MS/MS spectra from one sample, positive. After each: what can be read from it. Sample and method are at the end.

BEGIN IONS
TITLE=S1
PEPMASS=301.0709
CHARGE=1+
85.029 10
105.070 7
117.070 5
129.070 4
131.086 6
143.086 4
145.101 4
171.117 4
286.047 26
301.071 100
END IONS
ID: Main product ions: 129.070 C10H9+, 117.070 C9H9+, 105.070 C8H9+, 85.029 C4H5O2+. Tentative composition C16H13O6+. Confidence 0.84. Observed at 259 s.

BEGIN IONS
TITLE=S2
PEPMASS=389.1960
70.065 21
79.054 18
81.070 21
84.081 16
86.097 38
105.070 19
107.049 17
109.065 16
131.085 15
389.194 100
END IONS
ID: Low-mass fragments fit 109.065 C7H9O+, 107.049 C7H7O+, 105.070 C8H9+, 86.097 C5H12N+, 84.081 C5H10N+, 81.070 C6H9+, 79.054 C6H7+, 70.065 C4H8N+. Often a marker: 86.097 (leucine or isoleucine immonium), 84.081 (lysine or pipecolate immonium), 70.065 (proline immonium); isomers are possible. Observed at 248 s.

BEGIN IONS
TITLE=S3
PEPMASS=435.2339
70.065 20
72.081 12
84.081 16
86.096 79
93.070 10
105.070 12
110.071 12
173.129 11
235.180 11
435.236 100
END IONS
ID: Formula candidates: C19H35N2O9+ 0.56. Assuming C19H35N2O9+: main product ions: 86.096 C5H12N+, 84.081 C5H10N+, 70.065 C4H8N+. Observed at 251 s.

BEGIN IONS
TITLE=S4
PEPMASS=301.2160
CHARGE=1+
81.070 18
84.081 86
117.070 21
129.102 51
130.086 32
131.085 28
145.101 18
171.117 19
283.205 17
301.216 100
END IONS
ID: Losses from the precursor: H2O to 283.205. Low-mass fragments fit 171.117 C13H15+, 145.101 C11H13+, 131.085 C10H11+, 117.070 C9H9+, 84.081 C5H10N+, 81.070 C6H9+. Often a marker: 84.081 (lysine or pipecolate immonium); isomers are possible. Observed at 263 s.

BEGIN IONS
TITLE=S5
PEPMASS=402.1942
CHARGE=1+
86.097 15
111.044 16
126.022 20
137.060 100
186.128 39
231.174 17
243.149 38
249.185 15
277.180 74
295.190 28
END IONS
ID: Formula candidates: C19H32NO6S+ 0.58. Assuming C19H32NO6S+: fragment formulas: 295.190 C17H27O4+, 277.180 C17H25O3+, 231.174 C16H23O+, 186.128 C13H16N+, 137.060 C8H9O2+, 126.022 C2H8NO3S+. Observed at 255 s.

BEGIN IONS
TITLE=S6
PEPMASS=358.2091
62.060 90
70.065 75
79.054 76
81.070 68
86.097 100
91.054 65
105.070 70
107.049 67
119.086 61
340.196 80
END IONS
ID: Low-mass fragments fit 107.049 C7H7O+, 105.070 C8H9+, 91.054 C7H7+, 86.097 C5H12N+, 81.070 C6H9+, 79.054 C6H7+, 70.065 C4H8N+, 62.060 C2H8NO+. Often a marker: 91.054 (benzyl or tropylium), 86.097 (leucine or isoleucine immonium), 70.065 (proline immonium); isomers are possible. Observed at 245 s.

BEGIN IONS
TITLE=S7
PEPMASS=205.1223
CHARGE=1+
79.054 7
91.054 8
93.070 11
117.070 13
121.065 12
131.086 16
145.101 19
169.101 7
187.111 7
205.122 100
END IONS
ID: Losses from the precursor: H2O to 187.111, 2 H2O to 169.101, C2H4O2 to 145.101. Fragments: 145.101 C11H13+, 131.086 C10H11+. A weak lead: FA 13:4;O, C13H18O3, [M+H-H2O]+. Confidence 0.67. Observed at 256 s.

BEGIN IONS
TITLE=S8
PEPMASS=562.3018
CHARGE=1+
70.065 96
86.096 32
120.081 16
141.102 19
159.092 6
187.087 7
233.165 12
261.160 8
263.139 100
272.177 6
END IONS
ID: Tentatively CC(C)CC(N)C(=O)NC(Cc1c[nH]c2ccccc12)C(=O)N1CCCC1C(=O)NC(Cc1ccccc1)C(=O)O or a related isomer (C31H39N5O5, [M+H]+). Confidence 0.51. Observed at 259 s.
Structure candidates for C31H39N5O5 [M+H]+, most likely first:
CC(C)CC(N)C(=O)NC(Cc1c[nH]c2ccccc12)C(=O)N1CCCC1C(=O)NC(Cc1ccccc1)C(=O)O: 0.28
CCC(C)C(N)C(=O)NC(Cc1c[nH]c2ccccc12)C(=O)N1CCCC1C(=O)NC(Cc1ccccc1)C(=O)O (in silico): 0.04
other: 0.68

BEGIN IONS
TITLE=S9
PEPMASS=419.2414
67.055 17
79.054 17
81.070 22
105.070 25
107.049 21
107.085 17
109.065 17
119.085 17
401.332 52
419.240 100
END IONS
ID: Low-mass fragments fit 119.085 C9H11+, 109.065 C7H9O+, 107.085 C8H11+, 107.049 C7H7O+, 105.070 C8H9+, 81.070 C6H9+, 79.054 C6H7+, 67.055 C5H7+. Observed at 270 s.

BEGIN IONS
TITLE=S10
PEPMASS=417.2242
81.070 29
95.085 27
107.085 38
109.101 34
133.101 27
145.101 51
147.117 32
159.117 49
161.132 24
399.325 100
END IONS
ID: C22H34NaO6+; most likely C22H34O6 as [M+Na]+. No structure assigned. This scan alone may not settle the call. Confidence 0.72. Observed at 270 s.
Structure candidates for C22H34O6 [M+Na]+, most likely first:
delta5-8-neurof, CCC=CCC=CCC=CCC1OC(C(O)C=CC(O)CCC(=O)O)CC1O: 0.05
CCC=CCC=CCC(O)C=CC1OC(C(O)CC=CCCC(=O)O)CC1O: 0.05
delta18-13-NeuroF, CCC(O)C=CC(O)C1CC(O)C(CC=CCC=CCC=CCCC(=O)O)O1: 0.05
CCC(O)C=CC1OC(C(O)CC=CCC=CCC=CCCC(=O)O)CC1O: 0.04
CCC1OC(C(O)C=CC(O)CC=CCC=CCC=CCCC(=O)O)CC1O: 0.03
other: 0.78

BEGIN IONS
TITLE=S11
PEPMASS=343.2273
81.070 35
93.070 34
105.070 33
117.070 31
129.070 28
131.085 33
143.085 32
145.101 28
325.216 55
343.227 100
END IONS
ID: Losses from the precursor: H2O to 325.216. Low-mass fragments fit 145.101 C11H13+, 143.085 C11H11+, 131.085 C10H11+, 129.070 C10H9+, 117.070 C9H9+, 105.070 C8H9+, 93.070 C7H9+, 81.070 C6H9+. Observed at 252 s.

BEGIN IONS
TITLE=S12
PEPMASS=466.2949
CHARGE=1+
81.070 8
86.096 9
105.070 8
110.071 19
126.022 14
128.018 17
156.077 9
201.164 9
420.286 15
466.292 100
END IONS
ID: Low-mass fragments fit 156.077 C6H10N3O2+, 110.071 C5H8N3+, 105.070 C8H9+, 86.096 C5H12N+, 81.070 C6H9+. Often a marker: 110.071 (histidine immonium), 86.096 (leucine or isoleucine immonium); isomers are possible. Observed at 253 s.

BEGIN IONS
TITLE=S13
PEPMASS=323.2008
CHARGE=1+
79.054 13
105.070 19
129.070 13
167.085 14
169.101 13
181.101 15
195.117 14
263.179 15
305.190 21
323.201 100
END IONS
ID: Losses from the precursor: H2O to 305.190, C2H4O2 to 263.179. Low-mass fragments fit 169.101 C13H13+, 129.070 C10H9+, 105.070 C8H9+, 79.054 C6H7+. Observed at 262 s.

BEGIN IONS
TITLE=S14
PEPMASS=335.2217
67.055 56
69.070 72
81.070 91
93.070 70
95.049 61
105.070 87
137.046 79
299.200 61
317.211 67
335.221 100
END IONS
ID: Losses from the precursor: H2O to 317.211, 2 H2O to 299.200. Low-mass fragments fit 105.070 C8H9+, 95.049 C6H7O+, 93.070 C7H9+, 81.070 C6H9+, 69.070 C5H9+, 67.055 C5H7+. Observed at 249 s.

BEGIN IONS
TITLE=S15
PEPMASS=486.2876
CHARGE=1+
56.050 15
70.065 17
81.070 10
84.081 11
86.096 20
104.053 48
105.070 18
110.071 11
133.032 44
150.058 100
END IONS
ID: Fragment formulas: 150.058 C5H12NO2S+, 104.053 C4H10NS+. Tentative composition C25H44NO6S+. Likely class: Carboxylic acids and derivatives. Confidence 0.89. Observed at 252 s.

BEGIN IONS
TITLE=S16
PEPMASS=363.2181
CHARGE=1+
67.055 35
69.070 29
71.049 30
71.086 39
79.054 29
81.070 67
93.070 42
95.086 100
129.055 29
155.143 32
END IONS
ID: Low-mass fragments fit 155.143 C10H19O+, 95.086 C7H11+, 93.070 C7H9+, 81.070 C6H9+, 79.054 C6H7+, 71.086 C5H11+, 71.049 C4H7O+, 67.055 C5H7+. Observed at 242 s.

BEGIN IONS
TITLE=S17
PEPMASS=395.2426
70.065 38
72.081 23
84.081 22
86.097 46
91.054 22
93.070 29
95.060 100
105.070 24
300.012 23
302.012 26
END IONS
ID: Low-mass fragments fit 105.070 C8H9+, 95.060 C5H7N2+, 93.070 C7H9+, 91.054 C7H7+, 86.097 C5H12N+, 84.081 C5H10N+, 72.081 C4H10N+, 70.065 C4H8N+. Often a marker: 91.054 (benzyl or tropylium), 86.097 (leucine or isoleucine immonium), 84.081 (lysine or pipecolate immonium); isomers are possible. Observed at 247 s.

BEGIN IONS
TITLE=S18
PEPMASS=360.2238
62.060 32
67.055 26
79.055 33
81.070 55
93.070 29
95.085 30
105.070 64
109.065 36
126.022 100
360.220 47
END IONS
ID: Low-mass fragments fit 109.065 C7H9O+, 105.070 C8H9+, 95.085 C7H11+, 93.070 C7H9+, 81.070 C6H9+, 79.055 C6H7+, 67.055 C5H7+, 62.060 C2H8NO+. Observed at 262 s.

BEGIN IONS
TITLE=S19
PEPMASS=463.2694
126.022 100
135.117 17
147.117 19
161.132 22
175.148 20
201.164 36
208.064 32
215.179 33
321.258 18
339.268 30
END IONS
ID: Low-mass fragments fit 161.132 C12H17+, 147.117 C11H15+, 135.117 C10H15+. Observed at 264 s.

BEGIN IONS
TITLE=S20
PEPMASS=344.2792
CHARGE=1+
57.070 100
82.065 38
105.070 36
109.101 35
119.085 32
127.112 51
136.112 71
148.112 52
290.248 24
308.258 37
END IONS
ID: Losses from the precursor: 2 H2O to 308.258, 3 H2O to 290.248. The ion is C19H38NO4+. This scan alone may not settle the call. Confidence 0.96. Observed at 261 s.

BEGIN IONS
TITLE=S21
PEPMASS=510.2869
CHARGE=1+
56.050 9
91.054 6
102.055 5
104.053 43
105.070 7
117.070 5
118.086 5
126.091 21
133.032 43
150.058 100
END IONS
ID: Low-mass fragments fit 126.091 C7H12NO+, 105.070 C8H9+, 102.055 C4H8NO2+, 91.054 C7H7+. Formula candidates: C27H44NO6S+ 0.24. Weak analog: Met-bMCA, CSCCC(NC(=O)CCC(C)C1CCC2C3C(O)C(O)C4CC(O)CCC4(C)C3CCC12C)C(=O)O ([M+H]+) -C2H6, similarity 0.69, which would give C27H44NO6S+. Observed at 257 s.

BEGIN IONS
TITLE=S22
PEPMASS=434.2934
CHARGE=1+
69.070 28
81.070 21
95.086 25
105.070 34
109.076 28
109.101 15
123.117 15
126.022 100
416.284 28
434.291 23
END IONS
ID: Tentative composition C22H44NO5S+. This scan alone may not settle the call. Confidence 0.78. Observed at 262 s.

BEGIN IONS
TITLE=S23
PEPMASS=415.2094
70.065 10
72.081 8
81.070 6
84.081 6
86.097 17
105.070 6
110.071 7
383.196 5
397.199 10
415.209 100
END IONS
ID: Losses from the precursor: H2O to 397.199. Low-mass fragments fit 110.071 C5H8N3+, 105.070 C8H9+, 86.097 C5H12N+, 84.081 C5H10N+, 81.070 C6H9+, 72.081 C4H10N+, 70.065 C4H8N+. Often a marker: 110.071 (histidine immonium), 86.097 (leucine or isoleucine immonium), 84.081 (lysine or pipecolate immonium); isomers are possible. Formula candidates: C20H27N6O4+ 0.18. Observed at 248 s.

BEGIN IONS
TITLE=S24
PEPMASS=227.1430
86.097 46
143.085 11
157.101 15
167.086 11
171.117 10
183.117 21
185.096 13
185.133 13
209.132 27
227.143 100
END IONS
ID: Losses from the precursor: H2O to 209.132, C2H2O to 185.133, C3H6 to 185.096. Low-mass fragments fit 171.117 C13H15+, 157.101 C12H13+, 143.085 C11H11+. Observed at 246 s.

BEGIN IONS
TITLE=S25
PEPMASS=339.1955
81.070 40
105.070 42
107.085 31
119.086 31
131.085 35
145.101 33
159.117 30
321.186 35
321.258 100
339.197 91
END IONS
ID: Losses from the precursor: H2O to 321.186. The ion is C22H27O3+. This scan alone may not settle the call. Confidence 0.96. Observed at 258 s.

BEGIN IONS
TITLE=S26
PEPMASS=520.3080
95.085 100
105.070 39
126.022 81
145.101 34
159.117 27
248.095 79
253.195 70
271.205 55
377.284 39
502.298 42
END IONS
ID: Losses from the precursor: H2O to 502.298. Formula candidates: C29H46NO5S+ 0.66. Assuming C29H46NO5S+: assigned ions: 126.022 C2H8NO3S+, 95.085 C7H11+. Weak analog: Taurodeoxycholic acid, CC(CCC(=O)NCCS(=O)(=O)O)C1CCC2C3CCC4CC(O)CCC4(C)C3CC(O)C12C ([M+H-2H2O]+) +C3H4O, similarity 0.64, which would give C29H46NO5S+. Observed at 270 s.

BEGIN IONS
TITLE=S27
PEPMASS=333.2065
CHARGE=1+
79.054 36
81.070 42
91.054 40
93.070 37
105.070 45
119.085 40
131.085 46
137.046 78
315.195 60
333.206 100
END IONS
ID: Losses from the precursor: H2O to 315.195. Main product ions: 315.195 C20H27O3+, 131.085 C10H11+, 119.085 C9H11+, 105.070 C8H9+, 91.054 C7H7+, 81.070 C6H9+. The ion is C20H29O4+. Confidence 1.00. Observed at 253 s.

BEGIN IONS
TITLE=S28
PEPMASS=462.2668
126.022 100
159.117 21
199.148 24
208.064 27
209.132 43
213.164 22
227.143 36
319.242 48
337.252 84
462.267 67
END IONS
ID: Assigned ions: 337.252 C24H33O+, 319.242 C24H31+, 209.132 C16H17+, 126.022 C2H8NO3S+. Tentative composition C26H40NO4S+. Confidence 0.64. Observed at 263 s.

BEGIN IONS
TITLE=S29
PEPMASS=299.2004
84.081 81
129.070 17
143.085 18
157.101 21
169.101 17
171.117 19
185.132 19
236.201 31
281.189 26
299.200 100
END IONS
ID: Losses from the precursor: H2O to 281.189. Low-mass fragments fit 171.117 C13H15+, 169.101 C13H13+, 157.101 C12H13+, 143.085 C11H11+, 129.070 C10H9+, 84.081 C5H10N+. Often a marker: 84.081 (lysine or pipecolate immonium); isomers are possible. Observed at 264 s.

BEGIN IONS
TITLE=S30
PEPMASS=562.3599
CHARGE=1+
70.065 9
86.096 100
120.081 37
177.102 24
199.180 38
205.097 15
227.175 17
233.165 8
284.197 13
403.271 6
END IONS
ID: Peaks explained: 199.180 C11H23N2O+, 120.081 C8H10N+, 86.096 C5H12N+. Tentatively CCC(C)C(NC(=O)C(CC(C)C)NC(=O)CNC(=O)C(N)CC(C)C)C(=O)NC(Cc1ccccc1)C(=O)O or a related isomer (C29H47N5O6, [M+H]+). Confidence 0.52. Observed at 253 s.

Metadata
Source given for the study: environmental samples
Instrument: Q Exactive
Preparation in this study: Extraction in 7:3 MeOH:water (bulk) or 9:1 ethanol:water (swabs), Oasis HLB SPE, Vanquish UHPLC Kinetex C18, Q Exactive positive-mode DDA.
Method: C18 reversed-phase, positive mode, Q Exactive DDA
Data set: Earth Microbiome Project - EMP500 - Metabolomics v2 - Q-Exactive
